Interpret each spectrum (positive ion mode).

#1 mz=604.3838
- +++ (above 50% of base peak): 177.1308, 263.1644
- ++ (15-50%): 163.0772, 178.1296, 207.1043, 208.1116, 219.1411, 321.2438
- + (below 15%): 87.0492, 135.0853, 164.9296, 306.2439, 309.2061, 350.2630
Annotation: Tentative composition C34H54NO8+. Much of the strong signal is not assigned to this ion. tR 7.9 min.

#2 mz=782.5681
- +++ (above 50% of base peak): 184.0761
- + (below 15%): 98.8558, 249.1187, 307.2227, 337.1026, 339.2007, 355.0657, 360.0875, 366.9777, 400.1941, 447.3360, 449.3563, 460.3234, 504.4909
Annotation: Probably PC 36:4, C44H80NO8P, as [M+H]+. tR 9.1 min.
Peak assignments: 184.0761 C12H10NO+ | 447.3360 C27H45NO4+•

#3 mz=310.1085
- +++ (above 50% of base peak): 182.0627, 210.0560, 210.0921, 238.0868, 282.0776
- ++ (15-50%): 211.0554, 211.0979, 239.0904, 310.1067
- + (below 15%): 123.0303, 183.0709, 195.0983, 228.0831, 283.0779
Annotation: Tentative composition C18H16NO4+. This scan alone may not settle the call. tR 3.4 min.

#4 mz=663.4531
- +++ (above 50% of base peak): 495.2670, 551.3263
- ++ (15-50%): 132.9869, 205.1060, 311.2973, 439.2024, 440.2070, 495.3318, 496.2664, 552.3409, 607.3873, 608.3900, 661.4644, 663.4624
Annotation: [M+H]+ of C42H63O4P; a weak lead is Tris(2,4-di-tert-butylphenyl)phosphate, CC(C)(C)c1ccc(OP(=O)(Oc2ccc(C(C)(C)C)cc2C(C)(C)C)Oc2ccc(C(C)(C)C)cc2C(C)(C)C)c(C(C)(C)C)c1 or something close to it. tR 10.5 min.

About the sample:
Acquired on: maXis
Preparation in this study: Frozen duodenum extracted with methanol-water (7:3); reverse-phase C18 LC-MS on a Bruker maXis impact HD, electrospray positive mode.
Sample: method: C18 reverse phase, ESI positive, maXis impact HD; run type: pooled QC
Data set: GF vs. SPF Mouse Duodenum
Repository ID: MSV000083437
